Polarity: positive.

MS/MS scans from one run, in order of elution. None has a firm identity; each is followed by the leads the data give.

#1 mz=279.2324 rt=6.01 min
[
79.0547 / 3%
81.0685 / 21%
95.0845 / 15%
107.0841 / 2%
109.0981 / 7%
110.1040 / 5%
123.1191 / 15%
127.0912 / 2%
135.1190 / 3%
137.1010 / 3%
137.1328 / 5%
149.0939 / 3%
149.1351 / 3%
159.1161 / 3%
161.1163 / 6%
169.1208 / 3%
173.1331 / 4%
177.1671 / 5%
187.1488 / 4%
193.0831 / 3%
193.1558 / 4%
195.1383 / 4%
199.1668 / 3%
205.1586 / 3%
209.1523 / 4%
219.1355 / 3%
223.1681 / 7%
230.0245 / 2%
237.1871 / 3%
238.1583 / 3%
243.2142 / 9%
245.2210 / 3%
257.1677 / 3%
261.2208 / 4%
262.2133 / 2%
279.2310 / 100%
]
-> Composition C18H31O2+; not identified further.

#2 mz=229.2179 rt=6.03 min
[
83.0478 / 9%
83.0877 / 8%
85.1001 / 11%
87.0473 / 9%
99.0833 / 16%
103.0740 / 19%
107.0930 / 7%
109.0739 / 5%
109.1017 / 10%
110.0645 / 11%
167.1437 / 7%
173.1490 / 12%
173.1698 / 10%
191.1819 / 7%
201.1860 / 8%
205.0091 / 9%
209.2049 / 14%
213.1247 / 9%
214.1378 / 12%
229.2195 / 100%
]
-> Mass differences fit C2H4 to 201.1860.

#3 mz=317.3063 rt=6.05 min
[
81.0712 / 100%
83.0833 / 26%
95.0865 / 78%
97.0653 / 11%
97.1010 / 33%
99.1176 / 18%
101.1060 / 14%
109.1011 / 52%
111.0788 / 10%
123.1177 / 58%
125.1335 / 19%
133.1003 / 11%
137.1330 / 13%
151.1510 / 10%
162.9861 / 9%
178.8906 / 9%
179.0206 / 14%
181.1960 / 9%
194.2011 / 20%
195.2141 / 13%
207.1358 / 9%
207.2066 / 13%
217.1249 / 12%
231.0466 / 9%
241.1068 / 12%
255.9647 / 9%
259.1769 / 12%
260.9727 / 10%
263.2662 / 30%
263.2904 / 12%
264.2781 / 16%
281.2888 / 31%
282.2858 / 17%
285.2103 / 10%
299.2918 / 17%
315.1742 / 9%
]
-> Tentative composition C19H41O3+.

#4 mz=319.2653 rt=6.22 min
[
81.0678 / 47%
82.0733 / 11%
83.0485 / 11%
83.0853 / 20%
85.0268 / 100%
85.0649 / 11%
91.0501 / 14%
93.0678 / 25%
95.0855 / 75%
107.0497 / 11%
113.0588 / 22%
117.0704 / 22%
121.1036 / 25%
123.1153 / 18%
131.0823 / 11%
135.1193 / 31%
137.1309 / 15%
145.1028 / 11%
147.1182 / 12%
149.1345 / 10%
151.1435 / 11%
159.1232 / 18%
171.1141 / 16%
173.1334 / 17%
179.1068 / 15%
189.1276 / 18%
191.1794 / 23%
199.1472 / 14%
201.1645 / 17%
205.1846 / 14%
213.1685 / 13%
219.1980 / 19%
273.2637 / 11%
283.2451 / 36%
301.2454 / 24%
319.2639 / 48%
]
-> Tentative composition C21H35O2+. Much of the strong signal is not assigned to this ion.

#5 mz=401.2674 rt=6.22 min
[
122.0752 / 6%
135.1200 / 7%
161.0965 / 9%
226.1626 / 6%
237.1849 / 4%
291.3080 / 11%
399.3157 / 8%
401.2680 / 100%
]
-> Tentative composition C23H38NaO4+. This ion alone may not settle the call.

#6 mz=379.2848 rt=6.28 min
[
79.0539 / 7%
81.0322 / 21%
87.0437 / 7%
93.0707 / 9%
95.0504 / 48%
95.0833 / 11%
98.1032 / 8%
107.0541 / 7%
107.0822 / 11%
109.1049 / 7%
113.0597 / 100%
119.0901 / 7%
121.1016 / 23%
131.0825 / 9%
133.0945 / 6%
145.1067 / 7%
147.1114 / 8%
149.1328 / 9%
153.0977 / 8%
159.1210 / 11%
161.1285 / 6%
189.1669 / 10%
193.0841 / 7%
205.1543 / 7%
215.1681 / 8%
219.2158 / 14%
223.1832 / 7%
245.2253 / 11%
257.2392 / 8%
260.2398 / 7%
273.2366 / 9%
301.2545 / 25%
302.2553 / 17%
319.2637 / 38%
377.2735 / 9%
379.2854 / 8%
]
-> Tentative composition C23H39O4+. This scan alone may not settle the call. Estimated probability 0.89.
Peak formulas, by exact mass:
- m/z 79.0539 C6H7+
- m/z 87.0437 C4H7O2+
- m/z 93.0707 C7H9+
- m/z 113.0597 C6H9O2+
- m/z 121.1016 C9H13+
- m/z 149.1328 C11H17+
- m/z 245.2253 C18H29+ (C5H10O4 lost)
- m/z 319.2637 C21H35O2+ (C2H4O2 lost)
- m/z 379.2854 C23H39O4+ (precursor)
Ranked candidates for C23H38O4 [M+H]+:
- 0.10 CC(=CC(=O)OC(CO)CO)CCC1C(C)=CCC2C(C)(C)CCCC12C
- 0.03 C=C1CCC2C(C)(C)CCCC2(C)C1CCC(C)=CC(=O)OCC(O)CO
- 0.87 none of these

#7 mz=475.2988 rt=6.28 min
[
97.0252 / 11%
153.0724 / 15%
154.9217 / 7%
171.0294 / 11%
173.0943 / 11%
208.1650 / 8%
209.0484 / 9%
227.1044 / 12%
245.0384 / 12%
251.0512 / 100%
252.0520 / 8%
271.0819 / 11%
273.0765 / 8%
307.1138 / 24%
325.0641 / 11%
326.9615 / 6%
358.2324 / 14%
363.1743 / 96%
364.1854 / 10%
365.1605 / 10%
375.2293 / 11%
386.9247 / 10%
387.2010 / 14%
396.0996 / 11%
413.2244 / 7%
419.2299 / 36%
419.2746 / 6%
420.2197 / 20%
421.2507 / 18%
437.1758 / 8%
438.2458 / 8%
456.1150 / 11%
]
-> Composition C28H44O4P+; not identified further. This scan alone may not settle the call.

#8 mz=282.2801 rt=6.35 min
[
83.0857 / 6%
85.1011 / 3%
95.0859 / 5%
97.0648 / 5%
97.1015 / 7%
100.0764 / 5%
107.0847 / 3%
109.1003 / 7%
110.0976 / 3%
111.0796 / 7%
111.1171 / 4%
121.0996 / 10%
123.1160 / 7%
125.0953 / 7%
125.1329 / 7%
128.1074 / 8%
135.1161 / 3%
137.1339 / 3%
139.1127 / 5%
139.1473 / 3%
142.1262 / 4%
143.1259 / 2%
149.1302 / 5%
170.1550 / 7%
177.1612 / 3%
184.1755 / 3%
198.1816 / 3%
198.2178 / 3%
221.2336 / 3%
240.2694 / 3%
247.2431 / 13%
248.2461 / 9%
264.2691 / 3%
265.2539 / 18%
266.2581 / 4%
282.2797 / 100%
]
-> C18H36NO+; most likely C18H35NO as [M+H]+. No structure assigned. Estimated probability 0.82.
Peak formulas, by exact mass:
- m/z 83.0857 C6H11+ (C12H25NO lost)
- m/z 85.1011 C6H13+ (C12H23NO lost)
- m/z 95.0859 C7H11+ (C11H25NO lost)
- m/z 97.0648 C6H9O+ (C12H27N lost)
- m/z 97.1015 C7H13+ (C11H23NO lost)
- m/z 100.0764 C5H10NO+ (C13H26 lost)
- m/z 107.0847 C8H11+ (C10H25NO lost)
- m/z 109.1003 C8H13+ (C10H23NO lost)
- m/z 111.0796 C7H11O+ (C11H25N lost)
- m/z 111.1171 C8H15+ (C10H21NO lost)
- m/z 123.1160 C9H15+ (C9H21NO lost)
- m/z 125.0953 C8H13O+ (C10H23N lost)
- m/z 125.1329 C9H17+ (C9H19NO lost)
- m/z 128.1074 C7H14NO+ (C11H22 lost)
- m/z 135.1161 C10H15+ (C8H21NO lost)
- m/z 139.1473 C10H19+ (C8H17NO lost)
- m/z 240.2694 C16H34N+ (C2H2O lost)
- m/z 247.2431 C18H31+ (H2O + NH3 lost)
- m/z 264.2691 C18H34N+ (H2O lost)
- m/z 265.2539 C18H33O+ (NH3 lost)
- m/z 282.2797 C18H36NO+ (precursor)

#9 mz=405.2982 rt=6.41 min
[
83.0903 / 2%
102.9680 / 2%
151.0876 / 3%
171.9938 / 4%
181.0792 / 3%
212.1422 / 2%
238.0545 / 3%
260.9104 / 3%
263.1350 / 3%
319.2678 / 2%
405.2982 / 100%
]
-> Composition C23H42NaO4+; not identified further. This ion alone may not settle the call.

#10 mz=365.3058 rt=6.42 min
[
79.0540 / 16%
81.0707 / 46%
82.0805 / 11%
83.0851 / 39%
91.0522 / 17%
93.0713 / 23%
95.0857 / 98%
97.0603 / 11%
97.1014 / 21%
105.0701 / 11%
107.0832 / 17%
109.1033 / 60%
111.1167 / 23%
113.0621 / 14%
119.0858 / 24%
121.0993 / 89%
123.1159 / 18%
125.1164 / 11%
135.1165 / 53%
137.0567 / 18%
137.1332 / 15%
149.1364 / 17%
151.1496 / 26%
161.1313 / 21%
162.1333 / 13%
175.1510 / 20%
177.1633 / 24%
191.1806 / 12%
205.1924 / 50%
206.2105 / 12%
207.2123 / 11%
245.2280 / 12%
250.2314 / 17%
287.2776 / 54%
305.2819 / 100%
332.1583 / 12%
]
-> Composition C23H41O3+; not identified further.

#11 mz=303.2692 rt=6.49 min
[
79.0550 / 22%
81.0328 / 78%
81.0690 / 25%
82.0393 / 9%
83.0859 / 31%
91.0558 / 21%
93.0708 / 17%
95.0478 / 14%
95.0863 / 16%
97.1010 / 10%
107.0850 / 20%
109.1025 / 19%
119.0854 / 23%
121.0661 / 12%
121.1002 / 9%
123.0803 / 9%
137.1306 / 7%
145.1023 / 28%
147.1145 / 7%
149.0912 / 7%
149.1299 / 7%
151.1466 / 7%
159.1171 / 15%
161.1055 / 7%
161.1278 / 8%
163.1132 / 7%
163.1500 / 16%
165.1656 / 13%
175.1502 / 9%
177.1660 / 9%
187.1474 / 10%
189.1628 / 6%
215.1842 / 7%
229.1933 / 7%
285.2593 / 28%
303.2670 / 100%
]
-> Tentative composition C21H35O+. Estimated probability 0.79.
Peak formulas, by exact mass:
- m/z 79.0550 C6H7+
- m/z 81.0328 C5H5O+
- m/z 81.0690 C6H9+
- m/z 83.0859 C6H11+
- m/z 93.0708 C7H9+
- m/z 95.0863 C7H11+
- m/z 97.1010 C7H13+
- m/z 107.0850 C8H11+ (C13H24O lost)
- m/z 119.0854 C9H11+ (C12H24O lost)
- m/z 121.1002 C9H13+ (C12H22O lost)
- m/z 123.0803 C8H11O+ (C13H24 lost)
- m/z 159.1171 C12H15+ (C9H20O lost)
- m/z 187.1474 C14H19+ (C7H16O lost)
- m/z 189.1628 C14H21+ (C7H14O lost)
- m/z 229.1933 C17H25+ (C4H10O lost)
- m/z 285.2593 C21H33+ (H2O lost)
- m/z 303.2670 C21H35O+ (precursor)
Ranked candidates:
- 0.11 2-[(8Z,11Z)-heptadeca-8,11-dienyl]furan, CCCCCC=CCC=CCCCCCCCc1ccco1 as [M+H]+
- 0.04 CCCCCC(O)C=CCCCCCCCCCc1ccco1 as [M+H-H2O]+ (in silico)
- 0.03 CCCCCCC(O)CC=CCCCCCCCc1ccco1 as [M+H-H2O]+ (in silico)
- 0.82 none of these

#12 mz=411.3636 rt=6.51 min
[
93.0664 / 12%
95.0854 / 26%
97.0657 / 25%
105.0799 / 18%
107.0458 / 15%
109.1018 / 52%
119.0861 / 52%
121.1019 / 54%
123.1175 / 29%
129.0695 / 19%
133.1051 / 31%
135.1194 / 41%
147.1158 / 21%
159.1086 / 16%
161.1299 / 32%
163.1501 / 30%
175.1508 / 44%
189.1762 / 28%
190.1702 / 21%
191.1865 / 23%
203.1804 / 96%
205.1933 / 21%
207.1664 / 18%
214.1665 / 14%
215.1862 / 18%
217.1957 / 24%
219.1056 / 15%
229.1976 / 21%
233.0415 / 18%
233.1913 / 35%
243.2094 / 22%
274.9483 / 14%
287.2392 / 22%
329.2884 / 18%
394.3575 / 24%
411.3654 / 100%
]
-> Tentative formulas, best first: C29H47O+ (62% of fragment height). If C29H47O+: assigned ions: 243.2094 C18H27+, 233.1913 C16H25O+, 217.1957 C16H25+, 203.1804 C15H23+, 147.1158 C11H15+, 129.0695 C10H9+, 123.1175 C9H15+, 121.1019 C9H13+, 119.0861 C9H11+, 109.1018 C8H13+, 97.0657 C6H9O+, 95.0854 C7H11+.

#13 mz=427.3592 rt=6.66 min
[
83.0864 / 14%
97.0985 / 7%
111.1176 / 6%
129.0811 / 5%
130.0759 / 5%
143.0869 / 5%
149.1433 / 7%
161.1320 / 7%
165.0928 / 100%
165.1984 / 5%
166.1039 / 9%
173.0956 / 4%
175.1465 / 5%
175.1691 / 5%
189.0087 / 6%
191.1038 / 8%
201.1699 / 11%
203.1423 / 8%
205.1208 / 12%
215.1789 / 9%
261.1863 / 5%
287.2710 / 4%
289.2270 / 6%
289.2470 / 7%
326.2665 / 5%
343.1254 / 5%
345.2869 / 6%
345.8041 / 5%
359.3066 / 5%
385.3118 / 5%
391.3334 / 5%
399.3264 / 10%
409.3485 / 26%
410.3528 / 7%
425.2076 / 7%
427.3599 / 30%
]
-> Composition C29H47O2+; not identified further. This scan alone may not settle the call. Much of the strong signal is not assigned to this ion.

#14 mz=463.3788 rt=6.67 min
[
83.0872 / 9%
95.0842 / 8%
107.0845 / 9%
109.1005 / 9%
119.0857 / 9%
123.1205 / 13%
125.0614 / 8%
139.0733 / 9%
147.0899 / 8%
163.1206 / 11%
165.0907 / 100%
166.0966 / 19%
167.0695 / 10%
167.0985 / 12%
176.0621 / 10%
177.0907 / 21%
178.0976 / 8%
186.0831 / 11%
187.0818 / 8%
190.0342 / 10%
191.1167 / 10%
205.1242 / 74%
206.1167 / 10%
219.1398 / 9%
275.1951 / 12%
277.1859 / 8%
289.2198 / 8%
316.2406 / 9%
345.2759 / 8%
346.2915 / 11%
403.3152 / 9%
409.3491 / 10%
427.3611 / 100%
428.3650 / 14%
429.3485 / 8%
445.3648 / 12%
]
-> Composition C29H51O4+; not identified further.

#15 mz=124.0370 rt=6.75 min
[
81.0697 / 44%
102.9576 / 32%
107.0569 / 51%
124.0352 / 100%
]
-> Tentative composition C4H7NNaO2+. This scan alone may not settle the call.
